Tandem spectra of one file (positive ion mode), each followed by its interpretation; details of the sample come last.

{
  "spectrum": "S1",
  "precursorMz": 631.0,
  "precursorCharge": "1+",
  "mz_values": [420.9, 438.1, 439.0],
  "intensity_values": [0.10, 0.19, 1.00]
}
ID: Reads as inorganic or metal-containing ion. Estimated probability 0.65. Eluted at 10.6 min. Energy setting: 35.

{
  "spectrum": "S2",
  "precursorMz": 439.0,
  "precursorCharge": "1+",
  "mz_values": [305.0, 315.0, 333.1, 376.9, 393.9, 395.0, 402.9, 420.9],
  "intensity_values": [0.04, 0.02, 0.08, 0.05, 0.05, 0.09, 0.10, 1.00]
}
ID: Reads as inorganic or metal-containing ion. A better scan would help confirm this. Estimated probability 0.78. Eluted at 10.6 min. Energy setting: 35.

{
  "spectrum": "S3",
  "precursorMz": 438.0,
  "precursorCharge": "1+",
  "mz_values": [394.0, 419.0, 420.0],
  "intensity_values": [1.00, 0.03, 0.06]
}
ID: Reads as inorganic or metal-containing ion. A better scan would help confirm this. Estimated probability 0.78. Eluted at 10.5 min. Energy setting: 35.

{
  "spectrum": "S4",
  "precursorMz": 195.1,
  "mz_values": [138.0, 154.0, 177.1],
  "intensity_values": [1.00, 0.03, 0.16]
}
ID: Best ion formula, uncertain: C8H11N4O2+. A better scan would help confirm this. Eluted at 9.6 min. Energy setting: 35.

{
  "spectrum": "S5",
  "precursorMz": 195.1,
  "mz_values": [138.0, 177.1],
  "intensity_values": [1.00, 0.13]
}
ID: Best ion formula, uncertain: C8H11N4O2+. A better scan would help confirm this. Eluted at 9.5 min. Energy setting: 35.

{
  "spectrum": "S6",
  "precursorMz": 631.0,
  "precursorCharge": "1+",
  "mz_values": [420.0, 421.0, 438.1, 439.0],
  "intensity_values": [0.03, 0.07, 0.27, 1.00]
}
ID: Reads as inorganic or metal-containing ion. A better scan would help confirm this. Estimated probability 0.78. Eluted at 10.4 min. Energy setting: 35.

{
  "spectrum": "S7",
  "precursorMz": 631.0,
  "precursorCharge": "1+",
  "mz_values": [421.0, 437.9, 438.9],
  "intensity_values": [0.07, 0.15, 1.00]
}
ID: Reads as inorganic or metal-containing ion. Estimated probability 0.80. Eluted at 10.4 min. Energy setting: 35.

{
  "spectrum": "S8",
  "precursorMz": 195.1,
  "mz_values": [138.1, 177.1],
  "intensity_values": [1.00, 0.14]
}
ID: Best ion formula, uncertain: C8H11N4O2+. A better scan would help confirm this. Estimated probability 0.73. Eluted at 10.1 min. Energy setting: 35.

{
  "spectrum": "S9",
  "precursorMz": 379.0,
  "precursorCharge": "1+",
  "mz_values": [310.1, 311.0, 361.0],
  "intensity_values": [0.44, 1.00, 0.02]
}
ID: Reads as inorganic or metal-containing ion. A better scan would help confirm this. Estimated probability 0.78. Eluted at 10.2 min. Energy setting: 35.

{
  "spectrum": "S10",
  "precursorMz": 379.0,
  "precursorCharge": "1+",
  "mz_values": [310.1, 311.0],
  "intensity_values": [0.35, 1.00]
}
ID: Reads as inorganic or metal-containing ion. A better scan would help confirm this. Estimated probability 0.78. Eluted at 10.1 min. Energy setting: 35.

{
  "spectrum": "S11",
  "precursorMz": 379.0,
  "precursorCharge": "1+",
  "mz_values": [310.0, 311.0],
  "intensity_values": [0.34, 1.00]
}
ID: Reads as inorganic or metal-containing ion. A better scan would help confirm this. Estimated probability 0.78. Eluted at 10.0 min. Energy setting: 35.

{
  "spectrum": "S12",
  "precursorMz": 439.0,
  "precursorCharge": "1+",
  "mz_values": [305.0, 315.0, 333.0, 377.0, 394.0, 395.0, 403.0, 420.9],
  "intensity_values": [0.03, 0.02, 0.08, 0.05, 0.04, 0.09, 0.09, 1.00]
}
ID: Reads as inorganic or metal-containing ion. A better scan would help confirm this. Estimated probability 0.78. Eluted at 10.4 min. Energy setting: 35.

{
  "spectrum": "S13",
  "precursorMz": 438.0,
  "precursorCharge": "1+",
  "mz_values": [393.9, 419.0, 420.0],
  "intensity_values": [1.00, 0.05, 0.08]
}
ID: Reads as inorganic or metal-containing ion. A better scan would help confirm this. Estimated probability 0.78. Eluted at 10.6 min. Energy setting: 35.

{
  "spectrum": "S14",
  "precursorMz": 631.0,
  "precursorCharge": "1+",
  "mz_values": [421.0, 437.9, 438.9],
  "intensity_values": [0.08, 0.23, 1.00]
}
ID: Reads as inorganic or metal-containing ion. Estimated probability 0.65. Eluted at 10.5 min. Energy setting: 35.

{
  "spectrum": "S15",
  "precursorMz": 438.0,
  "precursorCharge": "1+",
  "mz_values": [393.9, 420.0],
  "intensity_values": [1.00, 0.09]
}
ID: Reads as inorganic or metal-containing ion. A better scan would help confirm this. Estimated probability 0.78. Eluted at 10.4 min. Energy setting: 35.

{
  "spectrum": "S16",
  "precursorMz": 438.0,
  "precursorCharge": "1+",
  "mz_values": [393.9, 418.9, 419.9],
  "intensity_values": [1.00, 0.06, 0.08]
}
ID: Reads as inorganic or metal-containing ion. Estimated probability 0.65. Eluted at 10.5 min. Energy setting: 35.

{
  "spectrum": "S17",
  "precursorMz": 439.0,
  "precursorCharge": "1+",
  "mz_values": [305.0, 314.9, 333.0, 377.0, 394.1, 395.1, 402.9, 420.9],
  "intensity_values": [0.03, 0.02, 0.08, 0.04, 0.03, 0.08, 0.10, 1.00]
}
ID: Reads as inorganic or metal-containing ion. A better scan would help confirm this. Estimated probability 0.78. Eluted at 10.5 min. Energy setting: 35.

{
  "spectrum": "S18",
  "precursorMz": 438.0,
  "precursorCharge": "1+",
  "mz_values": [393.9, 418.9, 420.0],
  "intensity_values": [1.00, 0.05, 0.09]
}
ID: Reads as inorganic or metal-containing ion. Estimated probability 0.65. Eluted at 10.4 min. Energy setting: 35.

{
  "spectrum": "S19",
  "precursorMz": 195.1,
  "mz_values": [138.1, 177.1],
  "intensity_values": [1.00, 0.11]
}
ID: Best ion formula, uncertain: C8H11N4O2+. A better scan would help confirm this. Eluted at 9.9 min. Energy setting: 35.

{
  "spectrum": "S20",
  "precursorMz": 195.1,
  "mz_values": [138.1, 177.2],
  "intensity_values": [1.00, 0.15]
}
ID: Best ion formula, uncertain: C8H11N4O2+. A better scan would help confirm this. Estimated probability 0.73. Eluted at 9.7 min. Energy setting: 35.

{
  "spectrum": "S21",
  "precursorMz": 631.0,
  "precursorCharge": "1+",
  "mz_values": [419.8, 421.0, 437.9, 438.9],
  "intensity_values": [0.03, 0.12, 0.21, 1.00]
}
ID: Reads as inorganic or metal-containing ion. Estimated probability 0.65. Eluted at 10.5 min. Energy setting: 35.

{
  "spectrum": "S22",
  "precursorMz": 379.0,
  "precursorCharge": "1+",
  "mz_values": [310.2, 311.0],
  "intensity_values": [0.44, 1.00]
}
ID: Reads as inorganic or metal-containing ion. A better scan would help confirm this. Estimated probability 0.78. Eluted at 9.7 min. Energy setting: 35.

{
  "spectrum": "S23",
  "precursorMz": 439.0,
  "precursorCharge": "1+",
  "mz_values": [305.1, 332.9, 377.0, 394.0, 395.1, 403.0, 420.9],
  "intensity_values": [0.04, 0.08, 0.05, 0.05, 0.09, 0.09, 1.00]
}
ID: Reads as inorganic or metal-containing ion. Estimated probability 0.80. Eluted at 10.5 min. Energy setting: 35.

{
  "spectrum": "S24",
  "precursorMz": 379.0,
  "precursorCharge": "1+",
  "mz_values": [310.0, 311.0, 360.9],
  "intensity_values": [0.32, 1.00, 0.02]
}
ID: Reads as inorganic or metal-containing ion. A better scan would help confirm this. Estimated probability 0.78. Eluted at 9.5 min. Energy setting: 35.

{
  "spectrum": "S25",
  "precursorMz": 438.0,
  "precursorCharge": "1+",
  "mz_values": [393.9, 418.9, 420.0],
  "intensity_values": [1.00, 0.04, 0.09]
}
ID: Reads as inorganic or metal-containing ion. A better scan would help confirm this. Estimated probability 0.78. Eluted at 10.5 min. Energy setting: 35.

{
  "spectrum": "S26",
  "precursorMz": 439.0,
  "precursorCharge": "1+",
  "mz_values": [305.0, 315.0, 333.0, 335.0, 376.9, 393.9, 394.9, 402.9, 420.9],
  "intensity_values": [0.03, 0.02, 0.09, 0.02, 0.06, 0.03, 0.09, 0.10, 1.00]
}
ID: Reads as inorganic or metal-containing ion. A better scan would help confirm this. Estimated probability 0.78. Eluted at 10.5 min. Energy setting: 35.

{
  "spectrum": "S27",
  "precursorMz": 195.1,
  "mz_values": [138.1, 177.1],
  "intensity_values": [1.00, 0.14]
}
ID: Best ion formula, uncertain: C8H11N4O2+. A better scan would help confirm this. Eluted at 9.9 min. Energy setting: 35.

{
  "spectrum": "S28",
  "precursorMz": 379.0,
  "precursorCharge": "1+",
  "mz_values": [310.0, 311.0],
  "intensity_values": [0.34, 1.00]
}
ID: Reads as inorganic or metal-containing ion. A better scan would help confirm this. Estimated probability 0.78. Eluted at 10.0 min. Energy setting: 35.

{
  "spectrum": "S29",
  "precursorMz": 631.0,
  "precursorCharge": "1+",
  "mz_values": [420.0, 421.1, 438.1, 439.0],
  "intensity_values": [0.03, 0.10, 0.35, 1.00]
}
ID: Reads as inorganic or metal-containing ion. A better scan would help confirm this. Estimated probability 0.78. Eluted at 10.5 min. Energy setting: 35.

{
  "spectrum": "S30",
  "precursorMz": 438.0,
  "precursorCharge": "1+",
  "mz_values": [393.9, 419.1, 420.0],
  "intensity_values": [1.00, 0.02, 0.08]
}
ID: Reads as inorganic or metal-containing ion. A better scan would help confirm this. Estimated probability 0.78. Eluted at 10.5 min. Energy setting: 35.

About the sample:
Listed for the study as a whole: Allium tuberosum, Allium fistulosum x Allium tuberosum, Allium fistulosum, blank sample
Acquired on: LTQ-FT (Thermo Fisher Scientific)
Run details: cultivar: Kinumidori; tissue: leaf; organism: Allium tuberosum
Title: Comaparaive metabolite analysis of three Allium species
